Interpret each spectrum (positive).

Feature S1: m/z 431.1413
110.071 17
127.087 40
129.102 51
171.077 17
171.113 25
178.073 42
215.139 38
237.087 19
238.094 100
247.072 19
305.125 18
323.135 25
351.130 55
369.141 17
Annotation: By mass alone: 171.113 C8H15N2O2+, 171.077 C7H11N2O3+, 127.087 C6H11N2O+, 110.071 C5H8N3+. Formula candidates: C17H27N4O5S2+, score 0.19. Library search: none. Observed at 0.7 min.

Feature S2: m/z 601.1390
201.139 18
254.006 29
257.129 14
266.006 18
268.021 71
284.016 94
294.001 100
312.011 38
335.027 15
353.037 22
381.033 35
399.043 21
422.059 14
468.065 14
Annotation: Formula candidates: C19H30N4O16P+, score 0.36. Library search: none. Observed at 3.3 min.

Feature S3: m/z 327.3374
197.079 1
239.237 1
310.311 100 C20H40NO+ (NH3 lost)
311.314 12
327.338 70 C20H43N2O+ precursor
Annotation: C20H43N2O+; most likely C20H42N2O as [M+H]+. No structure assigned. Class: Fatty Acyls. Observed at 7.0 min.
Structure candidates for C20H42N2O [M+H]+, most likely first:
  0.30 palmitoylputrescine, CCCCCCCCCCCCCCCC(=O)NCCCCN
  0.04 N-(2-aminoethyl)octadecanamide, CCCCCCCCCCCCCCCCCC(=O)NCCN
  0.66 something else

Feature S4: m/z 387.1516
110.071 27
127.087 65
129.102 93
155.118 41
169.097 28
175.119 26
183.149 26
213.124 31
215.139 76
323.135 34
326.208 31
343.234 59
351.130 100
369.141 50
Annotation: Losses from the precursor: H2O to 369.141, 2 H2O to 351.130, CH2O2 + H2O to 323.135. Formula candidates: C15H23N4O8+, score 0.56. Top candidate: [M+H]+ of C15H22N4O8. Under C15H23N4O8+: fragments: 369.141 C15H21N4O7+, 351.130 C15H19N4O6+, 323.135 C14H19N4O5+, 215.139 C10H19N2O3+, 213.124 C10H17N2O3+, 183.149 C10H19N2O+, 175.119 C6H15N4O2+, 169.097 C8H13N2O2+, 155.118 C8H15N2O+, 127.087 C6H11N2O+, 110.071 C5H8N3+. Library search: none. Observed at 0.6 min.

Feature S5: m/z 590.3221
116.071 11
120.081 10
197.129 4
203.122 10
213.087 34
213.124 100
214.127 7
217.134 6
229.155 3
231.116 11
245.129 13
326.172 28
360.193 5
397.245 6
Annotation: By mass alone: 116.071 C5H10NO2+. No confident formula. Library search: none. Observed at 3.5 min.

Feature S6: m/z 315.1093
120.081 55
129.102 2
149.060 3 C9H9O2+ (C6H6N4O2 lost)
159.092 3 C10H11N2+ (C5H4N2O4 lost)
182.084 3
184.087 2
214.098 4 C12H12N3O+ (C3H3NO3 lost)
216.113 3 C12H14N3O+ (C3HNO3 lost)
258.088 20 C13H12N3O3+ (C2H3NO lost)
267.080 4
272.104 6 C14H14N3O3+ (HNCO lost)
283.083 38 C14H11N4O3+ (CH4O lost)
284.086 2
315.109 100 C15H15N4O4+ precursor
Annotation: C15H15N4O4+; most likely C15H14N4O4 as [M+H]+. No structure assigned. Observed at 3.2 min.

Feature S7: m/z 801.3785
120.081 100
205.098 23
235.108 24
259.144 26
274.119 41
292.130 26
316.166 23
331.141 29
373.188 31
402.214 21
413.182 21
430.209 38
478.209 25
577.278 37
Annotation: No confident formula. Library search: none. Observed at 3.2 min.

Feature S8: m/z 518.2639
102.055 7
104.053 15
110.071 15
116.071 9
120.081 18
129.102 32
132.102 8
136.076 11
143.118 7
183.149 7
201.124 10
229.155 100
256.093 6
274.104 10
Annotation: By mass alone: 143.118 C7H15N2O+, 136.076 C8H10NO+, 132.102 C6H14NO2+, 116.071 C5H10NO2+, 110.071 C5H8N3+, 102.055 C4H8NO2+. No confident formula. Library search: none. Observed at 2.6 min.

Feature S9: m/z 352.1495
102.055 14 C4H8NO2+
110.071 14 C5H8N3+
120.081 79
124.040 16 C6H6NO2+
129.102 40
141.066 85 C6H9N2O2+
159.077 100 C6H11N2O3+ (C10H11NO3 lost)
166.087 92 C9H12NO2+ (C7H10N2O4 lost)
173.129 15 C8H17N2O2+ (C8H5NO4 lost)
187.072 60 C7H11N2O4+ (C9H11NO2 lost)
235.108 12 C12H15N2O3+ (C4H7NO3 lost)
311.069 15
329.081 13
352.149 37 C16H22N3O6+ precursor
Annotation: [M+H]+ of C16H21N3O6; a weak lead is Gly-Glu-Phe, NCC(=O)NC(CCC(=O)O)C(=O)NC(Cc1ccccc1)C(=O)O or something close to it. Class: Carboxylic acids and derivatives. Observed at 1.5 min.
Structure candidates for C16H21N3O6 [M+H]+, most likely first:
  0.63 Gly-Glu-Phe, NCC(=O)NC(CCC(=O)O)C(=O)NC(Cc1ccccc1)C(=O)O
  0.04 Glu-Gly-Phe, NC(CCC(=O)O)C(=O)NCC(=O)NC(Cc1ccccc1)C(=O)O
  0.33 something else

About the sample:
Species: Herbaspirillum sp. CF444
MS platform: Q Exactive
Sample metadata: method: C18 reverse phase, positive mode, Q Exactive; strain: Herbaspirillum sp. CF444; material: culture supernatant; extract: methanol-water (1:1); medium: R2A
Study: Populus trees 153 microbial isolates
MassIVE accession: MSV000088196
